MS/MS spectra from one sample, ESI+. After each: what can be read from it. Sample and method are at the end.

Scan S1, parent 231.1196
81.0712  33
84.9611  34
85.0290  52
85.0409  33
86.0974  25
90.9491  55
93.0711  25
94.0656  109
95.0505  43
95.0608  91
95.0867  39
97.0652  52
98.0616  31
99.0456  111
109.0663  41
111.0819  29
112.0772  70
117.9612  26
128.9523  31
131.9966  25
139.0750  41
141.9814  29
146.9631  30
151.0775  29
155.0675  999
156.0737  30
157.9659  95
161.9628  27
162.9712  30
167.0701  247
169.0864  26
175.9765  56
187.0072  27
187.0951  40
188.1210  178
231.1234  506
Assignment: No confident match or formula. Observed at 0.5 min.

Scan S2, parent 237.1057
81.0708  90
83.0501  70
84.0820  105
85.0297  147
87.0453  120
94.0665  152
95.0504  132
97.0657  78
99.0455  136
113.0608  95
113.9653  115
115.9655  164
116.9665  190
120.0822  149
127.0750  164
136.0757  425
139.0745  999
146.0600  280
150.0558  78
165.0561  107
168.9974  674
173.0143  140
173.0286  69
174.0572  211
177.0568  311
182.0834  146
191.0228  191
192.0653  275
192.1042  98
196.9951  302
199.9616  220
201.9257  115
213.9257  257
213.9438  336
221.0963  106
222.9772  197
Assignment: Tentative composition C7H14N6NaO2+. Another ion of the same compound would help confirm this. Some main peaks are unassigned, so the spectrum may be mixed. Observed at 0.5 min.

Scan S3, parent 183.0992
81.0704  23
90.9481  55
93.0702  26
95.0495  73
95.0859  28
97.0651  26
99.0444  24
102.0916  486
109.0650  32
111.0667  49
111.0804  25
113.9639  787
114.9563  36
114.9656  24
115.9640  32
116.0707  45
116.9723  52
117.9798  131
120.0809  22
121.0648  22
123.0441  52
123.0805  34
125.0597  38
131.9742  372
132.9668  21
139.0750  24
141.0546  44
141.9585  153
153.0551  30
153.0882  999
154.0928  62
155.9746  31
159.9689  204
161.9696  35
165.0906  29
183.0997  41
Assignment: Likely formula C6H10N6O ([M+H]+, ion C6H11N6O+). Some main peaks are unassigned, so the spectrum may be mixed. Observed at 0.6 min.

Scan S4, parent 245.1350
81.0712  46
83.0502  31
86.0969  130 <C5H12N+>
88.0407  45
95.0505  33
97.0521  30
98.0228  39
99.0456  36
109.0666  41
112.0773  35
116.0722  58
123.0818  31
124.0885  60
125.0611  34
132.1021  132
139.0726  546
141.1037  39
151.0726  999
152.0779  38
153.0883  226
155.0697  141 <C6H9N3O2+•>
165.0916  49
166.0873  23
167.0706  40
169.0858  62
183.0988  293 <C6H11N6O+>
184.1010  42
201.1233  80
215.0923  146
217.0953  33
Assignment: Tentative composition C8H17N6O3+. Estimated probability 0.66. Observed at 0.8 min.
Ranked candidates for C8H16N6O3 [M+H]+: COCNc1nc(NCO)nc(NCOC)n1 (30%) | COCN(COC)c1nc(N)nc(NCO)n1 (11%) | COCNc1nc(N)nc(N(CO)COC)n1 (6%) | other (53%)

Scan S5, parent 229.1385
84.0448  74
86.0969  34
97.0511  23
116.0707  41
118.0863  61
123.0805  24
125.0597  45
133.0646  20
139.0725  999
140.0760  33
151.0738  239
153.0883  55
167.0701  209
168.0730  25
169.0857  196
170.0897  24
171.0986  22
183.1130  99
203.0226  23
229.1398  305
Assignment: Fragments with one fitting formula: 84.0448 C4H6NO+. Observed at 0.9 min.

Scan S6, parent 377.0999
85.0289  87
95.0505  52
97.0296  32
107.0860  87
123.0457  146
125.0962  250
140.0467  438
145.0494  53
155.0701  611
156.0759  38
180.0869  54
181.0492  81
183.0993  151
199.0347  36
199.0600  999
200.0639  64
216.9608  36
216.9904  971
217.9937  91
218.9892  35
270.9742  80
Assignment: Fragments with one fitting formula: 107.0860 C8H11+, 85.0289 C4H5O2+. Observed at 1.0 min.

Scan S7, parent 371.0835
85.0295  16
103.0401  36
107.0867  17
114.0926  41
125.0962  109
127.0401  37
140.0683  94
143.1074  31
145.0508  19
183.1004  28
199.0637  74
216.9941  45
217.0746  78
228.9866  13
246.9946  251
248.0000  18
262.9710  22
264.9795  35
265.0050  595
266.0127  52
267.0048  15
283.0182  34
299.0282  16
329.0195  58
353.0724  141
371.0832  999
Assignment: Losses from the precursor: H2O to 353.0724. Fragments with one fitting formula: 143.1074 C8H15O2+. Observed at 1.0 min.

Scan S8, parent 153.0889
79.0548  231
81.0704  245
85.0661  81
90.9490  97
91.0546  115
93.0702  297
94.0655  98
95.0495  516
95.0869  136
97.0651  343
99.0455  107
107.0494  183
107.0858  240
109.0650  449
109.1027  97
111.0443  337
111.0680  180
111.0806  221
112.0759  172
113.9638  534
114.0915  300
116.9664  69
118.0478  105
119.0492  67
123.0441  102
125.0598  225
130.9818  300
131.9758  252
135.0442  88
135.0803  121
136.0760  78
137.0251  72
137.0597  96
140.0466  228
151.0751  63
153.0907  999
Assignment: Fragments with one fitting formula: 112.0759 C6H10NO+, 111.0806 C7H11O+, 109.0650 C7H9O+, 107.0494 C7H7O+, 97.0651 C6H9O+, 95.0495 C6H7O+, 94.0655 C6H8N+, 81.0704 C6H9+, 79.0548 C6H7+. Observed at 1.1 min.

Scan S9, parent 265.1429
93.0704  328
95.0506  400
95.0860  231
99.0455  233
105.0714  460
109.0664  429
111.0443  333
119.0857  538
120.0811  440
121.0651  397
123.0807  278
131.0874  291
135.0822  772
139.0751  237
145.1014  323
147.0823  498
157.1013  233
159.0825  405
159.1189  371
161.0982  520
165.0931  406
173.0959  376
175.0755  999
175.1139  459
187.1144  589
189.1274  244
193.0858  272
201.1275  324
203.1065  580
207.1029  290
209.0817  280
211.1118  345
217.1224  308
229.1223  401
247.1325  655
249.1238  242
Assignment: Losses from the precursor: H2O to 247.1325, 2 H2O to 229.1223, 3 H2O to 211.1118, C6H10O4 to 119.0857. Fragments with one fitting formula: 157.1013 C12H13+, 145.1014 C11H13+, 121.0651 C8H9O+, 120.0811 C8H10N+, 119.0857 C9H11+, 111.0443 C6H7O2+, 95.0860 C7H11+, 93.0704 C7H9+. Commonly read as 120.0811 (phenylalanine immonium), though other structures fit. Observed at 1.5 min.

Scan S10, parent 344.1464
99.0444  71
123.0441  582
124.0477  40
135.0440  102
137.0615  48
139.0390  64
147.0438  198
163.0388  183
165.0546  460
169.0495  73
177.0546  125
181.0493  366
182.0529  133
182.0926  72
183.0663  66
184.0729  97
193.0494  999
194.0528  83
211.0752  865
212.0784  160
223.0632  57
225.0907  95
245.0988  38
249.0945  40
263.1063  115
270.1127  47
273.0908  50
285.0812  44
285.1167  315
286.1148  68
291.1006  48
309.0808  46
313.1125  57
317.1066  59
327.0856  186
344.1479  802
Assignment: Likely calcium adduct ion: CaC13H26N3O5+. Estimated probability 0.60. Observed at 1.7 min.

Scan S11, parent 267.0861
81.0704  25
89.0602  37
93.0703  31
95.0495  31
95.0858  27
97.0652  31
99.0445  81 <C5H7O2+>
101.0601  47 <C5H9O2+>
107.0857  29
109.0651  43 <C7H9O+>
111.0806  36
121.0649  24
121.1014  29
123.0805  64
125.0597  49 <C7H9O2+>
135.0803  24
139.0750  24
141.0908  32
145.1012  28
149.0233  999 <C8H5O3+>
149.0958  49 <C10H13O+>
150.0266  107
167.1065  48 <C10H15O2+>
173.0959  34
189.1272  45
191.1063  64
193.0495  332 <C10H9O4+>
194.0527  37
205.0495  39
207.1375  31
209.1171  167
210.1201  23
211.0757  25
231.1373  41
249.1151  38
249.1520  107
Assignment: Likely formula C13H14O6 ([M+H]+, ion C13H15O6+). Estimated probability 0.80. Observed at 2.0 min.
Ranked candidates for C13H14O6 [M+H]+: O=C(OCCO)c1ccccc1C(=O)OCC1CO1 (35%) | other (65%)

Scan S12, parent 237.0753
95.0495  21
99.0444  43 <C5H7O2+>
109.0650  21
111.0806  31
149.0232  500 <C8H5O3+>
150.0265  49
193.0494  999 <C10H9O4+>
194.0526  136
237.0753  386 <C12H13O5+ (precursor)>
Assignment: Likely formula C12H12O5 ([M+H]+, ion C12H13O5+). Estimated probability 0.86. Observed at 2.2 min.
Ranked candidates: O=C1OCCOCCOC(=O)c2cccc1c2 as [M+H]+ (13%) | O=C1OCCOCCOC(=O)c2ccc1cc2 as [M+H]+ (12%) | O=C1OCCOCCOC(=O)c2ccccc21 as [M+H]+ (8%) | Bis(2-Hydroxyethyl) terephthalate, O=C(OCCO)c1ccc(C(=O)OCCO)cc1 as [M+H-H2O]+ (6%) | other (61%)

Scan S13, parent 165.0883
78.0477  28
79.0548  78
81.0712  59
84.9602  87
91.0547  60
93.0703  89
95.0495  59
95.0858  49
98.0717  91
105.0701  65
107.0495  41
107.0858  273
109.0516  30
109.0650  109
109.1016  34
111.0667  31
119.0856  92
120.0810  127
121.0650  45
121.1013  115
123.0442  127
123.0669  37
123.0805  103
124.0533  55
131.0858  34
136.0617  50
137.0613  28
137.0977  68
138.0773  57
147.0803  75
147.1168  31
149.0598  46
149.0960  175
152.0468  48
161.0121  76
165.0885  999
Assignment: Losses from the precursor: HCN to 138.0773. Fragments with one fitting formula: 121.0650 C8H9O+, 120.0810 C8H10N+, 111.0667 C4H7N4+, 109.1016 C8H13+, 109.0650 C7H9O+, 107.0495 C7H7O+, 95.0858 C7H11+, 95.0495 C6H7O+, 93.0703 C7H9+, 91.0547 C7H7+. Commonly read as 120.0810 (phenylalanine immonium), 91.0547 (benzyl or tropylium), though other structures fit. Observed at 2.4 min.

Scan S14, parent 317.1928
95.0858  23
99.0444  194 <C5H7O2+>
101.0600  35
107.0494  42 <C7H7O+>
109.0649  20
111.0806  23
121.1013  32
123.0804  22
163.1114  21
165.0882  999 <C6H9N6+>
166.0928  66
167.0336  52 <C8H7O4+>
181.1202  24
183.1013  64
195.0987  386
196.1023  36
209.1145  38
241.1403  48 <C9H17N6O2+>
245.1379  35
283.1531  79
301.1646  21
Assignment: Tentative composition C12H25N6O4+. Estimated probability 0.59. Observed at 2.7 min.

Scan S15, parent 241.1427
79.0547  73 <C6H7+>
81.0704  206 <C6H9+>
83.0496  94 <C5H7O+>
85.0653  80 <C5H9O+>
91.0546  78 <C7H7+>
93.0703  173 <C7H9+>
95.0496  71 <C6H7O+>
95.0859  143 <C7H11+>
97.0651  128 <C6H9O+>
97.1016  65 <C7H13+>
99.0444  179 <C5H7O2+>
105.0700  69 <C8H9+>
107.0858  124 <C8H11+>
109.0651  76 <C7H9O+>
111.0807  86 <C7H11O+>
119.0857  63 <C9H11+>
121.1013  253 <C9H13+>
123.0806  113
123.1169  142 <C9H15+>
125.0961  106
133.1013  86 <C10H13+>
139.1116  258 <C9H15O+>
145.1013  64 <C11H13+>
149.0960  78 <C10H13O+>
163.1115  64 <C11H15O+>
165.0891  88
168.1382  208
181.1201  105
182.1540  91
196.1330  999
197.1359  65
203.1276  141 <C10H19O4+>
205.1219  79 <C13H17O2+>
207.1373  95
223.1299  84
241.1427  713 <C13H21O4+ (precursor)>
Assignment: Tentative composition C13H21O4+. Estimated probability 0.87. Observed at 3.0 min.
Ranked candidates for C13H20O4 [M+H]+: bis(prop-2-enyl) heptanedioate, C=CCOC(=O)CCCCCC(=O)OCC=C (4%) | C#CCOC(=O)CCCCCCCCC(=O)O (in silico) (3%) | 9-acetyloxynona-2,7-dienyl acetate, CC(=O)OCC=CCCCC=CCOC(C)=O (3%) | other (90%)

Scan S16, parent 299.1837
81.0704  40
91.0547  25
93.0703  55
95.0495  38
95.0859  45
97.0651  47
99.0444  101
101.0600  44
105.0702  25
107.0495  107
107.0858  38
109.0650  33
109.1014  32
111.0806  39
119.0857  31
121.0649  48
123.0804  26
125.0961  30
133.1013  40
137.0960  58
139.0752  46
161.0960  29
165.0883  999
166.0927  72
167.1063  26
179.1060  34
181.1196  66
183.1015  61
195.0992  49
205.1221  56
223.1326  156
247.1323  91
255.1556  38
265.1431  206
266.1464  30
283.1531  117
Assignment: Fragments with one fitting formula: 107.0495 C7H7O+, 99.0444 C5H7O2+, 93.0703 C7H9+. Observed at 3.1 min.

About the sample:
Listed for the study as a whole: Homo sapiens, environmental samples
Mass spectrometer: Orbitrap (Q-Exactive)
Study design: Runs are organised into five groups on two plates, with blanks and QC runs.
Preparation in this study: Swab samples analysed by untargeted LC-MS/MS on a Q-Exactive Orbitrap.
Material: swab
MassIVE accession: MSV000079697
